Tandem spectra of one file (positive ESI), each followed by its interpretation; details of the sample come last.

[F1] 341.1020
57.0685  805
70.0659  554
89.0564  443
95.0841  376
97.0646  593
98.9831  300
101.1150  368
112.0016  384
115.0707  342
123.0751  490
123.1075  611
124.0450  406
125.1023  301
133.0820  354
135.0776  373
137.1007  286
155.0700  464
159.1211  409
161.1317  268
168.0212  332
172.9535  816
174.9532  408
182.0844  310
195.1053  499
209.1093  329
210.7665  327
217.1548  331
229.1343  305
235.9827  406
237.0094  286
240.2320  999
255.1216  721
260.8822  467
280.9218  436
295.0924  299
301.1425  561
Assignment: Low-mass fragments fit 112.0016 C4H2NO3+, 70.0659 C4H8N+. Formula: undetermined. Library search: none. Retention 632 s.

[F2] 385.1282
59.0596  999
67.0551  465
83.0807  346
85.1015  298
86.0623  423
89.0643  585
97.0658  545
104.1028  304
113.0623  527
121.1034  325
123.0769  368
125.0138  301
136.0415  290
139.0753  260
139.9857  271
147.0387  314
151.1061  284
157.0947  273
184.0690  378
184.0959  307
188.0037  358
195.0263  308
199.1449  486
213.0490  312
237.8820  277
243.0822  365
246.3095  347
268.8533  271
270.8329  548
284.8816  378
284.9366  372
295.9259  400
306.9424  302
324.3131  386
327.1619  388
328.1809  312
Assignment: Low-mass fragments fit 85.1015 C6H13+, 59.0596 C2H7N2+. Formula: undetermined. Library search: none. Retention 634 s.

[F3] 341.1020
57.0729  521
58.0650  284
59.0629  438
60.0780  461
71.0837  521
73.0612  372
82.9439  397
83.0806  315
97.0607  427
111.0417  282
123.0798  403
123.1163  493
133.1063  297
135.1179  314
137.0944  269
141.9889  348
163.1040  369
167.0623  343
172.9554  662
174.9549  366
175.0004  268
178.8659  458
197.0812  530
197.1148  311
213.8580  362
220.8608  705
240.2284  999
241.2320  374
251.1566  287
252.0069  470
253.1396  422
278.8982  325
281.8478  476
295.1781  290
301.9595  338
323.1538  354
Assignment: Low-mass fragments fit 123.1163 C9H15+, 58.0650 C3H8N+. Formula: undetermined. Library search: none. Retention 639 s.

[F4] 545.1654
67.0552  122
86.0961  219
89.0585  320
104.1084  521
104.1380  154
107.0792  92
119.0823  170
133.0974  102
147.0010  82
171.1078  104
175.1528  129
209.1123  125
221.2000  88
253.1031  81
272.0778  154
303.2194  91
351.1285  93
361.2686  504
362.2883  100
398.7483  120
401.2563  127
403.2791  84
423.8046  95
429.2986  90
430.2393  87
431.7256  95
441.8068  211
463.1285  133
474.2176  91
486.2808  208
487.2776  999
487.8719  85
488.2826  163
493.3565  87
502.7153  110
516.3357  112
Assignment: Low-mass fragments fit 89.0585 C4H9O2+, 86.0961 C5H12N+. Formula: undetermined. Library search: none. Retention 640 s.

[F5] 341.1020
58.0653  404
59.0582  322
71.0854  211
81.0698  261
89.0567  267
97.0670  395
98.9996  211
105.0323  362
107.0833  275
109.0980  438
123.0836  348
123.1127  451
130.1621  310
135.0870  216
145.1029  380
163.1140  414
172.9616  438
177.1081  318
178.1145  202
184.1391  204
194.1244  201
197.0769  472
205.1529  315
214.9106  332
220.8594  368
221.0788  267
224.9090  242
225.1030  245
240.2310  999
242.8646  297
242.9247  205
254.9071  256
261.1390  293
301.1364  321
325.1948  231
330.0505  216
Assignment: Low-mass fragments fit 81.0698 C6H9+, 71.0854 C5H11+, 58.0653 C3H8N+. Formula: undetermined. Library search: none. Retention 642 s.

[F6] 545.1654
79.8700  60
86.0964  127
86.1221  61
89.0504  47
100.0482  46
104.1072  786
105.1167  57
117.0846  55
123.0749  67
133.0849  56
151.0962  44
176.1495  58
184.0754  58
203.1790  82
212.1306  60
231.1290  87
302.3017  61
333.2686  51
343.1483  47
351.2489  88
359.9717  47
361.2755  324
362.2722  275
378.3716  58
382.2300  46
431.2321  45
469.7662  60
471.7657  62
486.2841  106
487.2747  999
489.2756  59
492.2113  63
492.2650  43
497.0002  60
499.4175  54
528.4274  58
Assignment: Low-mass fragments fit 104.1072 C5H14NO+, 86.0964 C5H12N+. Formula: undetermined. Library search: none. Retention 644 s.

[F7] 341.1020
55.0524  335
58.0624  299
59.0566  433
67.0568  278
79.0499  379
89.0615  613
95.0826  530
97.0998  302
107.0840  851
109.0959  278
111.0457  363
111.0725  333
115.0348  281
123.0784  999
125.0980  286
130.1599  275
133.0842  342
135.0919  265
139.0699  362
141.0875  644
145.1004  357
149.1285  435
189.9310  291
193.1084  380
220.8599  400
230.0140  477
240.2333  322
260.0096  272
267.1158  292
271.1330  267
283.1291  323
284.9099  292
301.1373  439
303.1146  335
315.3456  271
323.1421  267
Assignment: Low-mass fragments fit 145.1004 C11H13+. Formula: undetermined. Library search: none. Retention 646 s.

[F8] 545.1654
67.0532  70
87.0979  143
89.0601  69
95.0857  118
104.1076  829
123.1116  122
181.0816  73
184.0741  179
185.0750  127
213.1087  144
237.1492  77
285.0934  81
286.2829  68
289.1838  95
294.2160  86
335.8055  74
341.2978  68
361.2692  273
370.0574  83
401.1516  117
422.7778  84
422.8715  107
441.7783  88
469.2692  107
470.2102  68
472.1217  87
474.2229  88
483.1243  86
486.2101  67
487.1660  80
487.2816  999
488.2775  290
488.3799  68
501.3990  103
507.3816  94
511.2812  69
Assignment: Low-mass fragments fit 104.1076 C5H14NO+, 95.0857 C7H11+, 89.0601 C4H9O2+, 67.0532 C5H7+. Formula: undetermined. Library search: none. Retention 647 s.

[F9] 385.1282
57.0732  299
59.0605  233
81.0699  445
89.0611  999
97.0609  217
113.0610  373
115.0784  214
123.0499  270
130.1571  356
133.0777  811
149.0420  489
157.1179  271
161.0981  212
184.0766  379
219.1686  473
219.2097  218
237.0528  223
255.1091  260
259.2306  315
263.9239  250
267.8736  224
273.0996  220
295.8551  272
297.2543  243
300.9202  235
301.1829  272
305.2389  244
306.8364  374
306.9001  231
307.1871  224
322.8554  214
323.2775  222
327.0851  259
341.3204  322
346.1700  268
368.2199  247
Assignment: Low-mass fragments fit 81.0699 C6H9+, 59.0605 C2H7N2+. Formula: undetermined. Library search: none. Retention 648 s.

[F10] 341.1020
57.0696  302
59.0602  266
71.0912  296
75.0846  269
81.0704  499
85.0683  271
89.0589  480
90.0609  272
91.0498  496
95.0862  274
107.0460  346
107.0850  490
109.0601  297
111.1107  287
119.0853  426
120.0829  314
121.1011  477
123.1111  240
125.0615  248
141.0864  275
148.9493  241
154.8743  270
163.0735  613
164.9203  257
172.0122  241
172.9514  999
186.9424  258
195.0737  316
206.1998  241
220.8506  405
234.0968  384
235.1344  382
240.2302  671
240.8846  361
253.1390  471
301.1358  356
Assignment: Low-mass fragments fit 121.1011 C9H13+, 119.0853 C9H11+, 107.0850 C8H11+, 95.0862 C7H11+, 89.0589 C4H9O2+, 81.0704 C6H9+, 59.0602 C2H7N2+, 57.0696 C4H9+. Formula: undetermined. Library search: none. Retention 649 s.

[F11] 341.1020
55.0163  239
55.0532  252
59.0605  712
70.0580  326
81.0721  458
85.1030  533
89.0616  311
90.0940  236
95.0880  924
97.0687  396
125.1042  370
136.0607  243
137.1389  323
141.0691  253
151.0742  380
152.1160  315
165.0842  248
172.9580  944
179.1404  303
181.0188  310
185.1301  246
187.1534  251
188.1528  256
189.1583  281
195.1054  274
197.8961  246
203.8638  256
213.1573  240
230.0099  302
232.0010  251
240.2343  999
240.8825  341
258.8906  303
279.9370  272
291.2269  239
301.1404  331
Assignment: Low-mass fragments fit 141.0691 C11H9+, 59.0605 C2H7N2+, 55.0532 C4H7+. Formula: undetermined. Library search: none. Retention 653 s.

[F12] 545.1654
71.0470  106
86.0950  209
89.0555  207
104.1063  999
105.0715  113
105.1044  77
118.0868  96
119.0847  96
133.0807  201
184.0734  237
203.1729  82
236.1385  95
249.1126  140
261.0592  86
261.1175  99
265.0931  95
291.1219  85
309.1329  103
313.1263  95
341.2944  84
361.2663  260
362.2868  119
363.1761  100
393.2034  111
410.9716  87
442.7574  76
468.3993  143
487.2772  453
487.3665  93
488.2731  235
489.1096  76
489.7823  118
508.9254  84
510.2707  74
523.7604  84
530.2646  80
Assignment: Low-mass fragments fit 119.0847 C9H11+, 118.0868 C5H12NO2+, 104.1063 C5H14NO+. Formula: undetermined. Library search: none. Retention 655 s.

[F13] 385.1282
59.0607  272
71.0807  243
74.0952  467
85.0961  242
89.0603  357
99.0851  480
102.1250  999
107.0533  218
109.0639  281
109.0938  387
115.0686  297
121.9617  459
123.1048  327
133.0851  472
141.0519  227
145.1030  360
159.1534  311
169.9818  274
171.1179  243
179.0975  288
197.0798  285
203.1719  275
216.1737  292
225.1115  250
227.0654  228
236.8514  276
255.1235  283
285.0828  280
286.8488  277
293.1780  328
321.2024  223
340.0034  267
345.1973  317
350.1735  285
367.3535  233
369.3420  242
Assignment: Low-mass fragments fit 89.0603 C4H9O2+, 59.0607 C2H7N2+. Formula: undetermined. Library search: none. Retention 663 s.

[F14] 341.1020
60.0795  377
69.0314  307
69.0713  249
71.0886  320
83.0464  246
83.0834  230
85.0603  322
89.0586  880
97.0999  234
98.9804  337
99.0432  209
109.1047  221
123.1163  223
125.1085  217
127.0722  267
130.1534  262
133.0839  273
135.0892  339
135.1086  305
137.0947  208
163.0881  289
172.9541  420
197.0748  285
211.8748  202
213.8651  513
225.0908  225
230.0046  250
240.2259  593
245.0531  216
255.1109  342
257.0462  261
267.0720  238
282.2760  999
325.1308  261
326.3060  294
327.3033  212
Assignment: Low-mass fragments fit 123.1163 C9H15+, 89.0586 C4H9O2+. Formula: undetermined. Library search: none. Retention 664 s.

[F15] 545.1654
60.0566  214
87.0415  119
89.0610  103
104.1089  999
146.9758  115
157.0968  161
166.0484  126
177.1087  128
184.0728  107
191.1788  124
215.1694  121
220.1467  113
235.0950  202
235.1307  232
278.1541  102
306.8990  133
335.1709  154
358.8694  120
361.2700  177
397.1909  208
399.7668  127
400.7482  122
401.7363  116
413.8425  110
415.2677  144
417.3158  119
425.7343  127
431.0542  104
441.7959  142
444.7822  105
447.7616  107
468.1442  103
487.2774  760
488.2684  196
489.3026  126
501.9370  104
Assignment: Ion formula probably C27H29O12+. Some main peaks are unassigned, so the spectrum may be mixed. Retention 665 s.

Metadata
Sample origin: Homo sapiens
Mass spectrometer: 6520 Quadrupole Time-of-Flight LC/MS
Study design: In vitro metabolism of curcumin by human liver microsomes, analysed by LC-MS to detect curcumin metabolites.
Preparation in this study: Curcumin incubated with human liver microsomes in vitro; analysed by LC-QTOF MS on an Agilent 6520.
Setting: in vitro incubation
Treatment: curcumin
Material: human liver microsomes
Project: curcumin metabolite by human liver microsomes in vitro
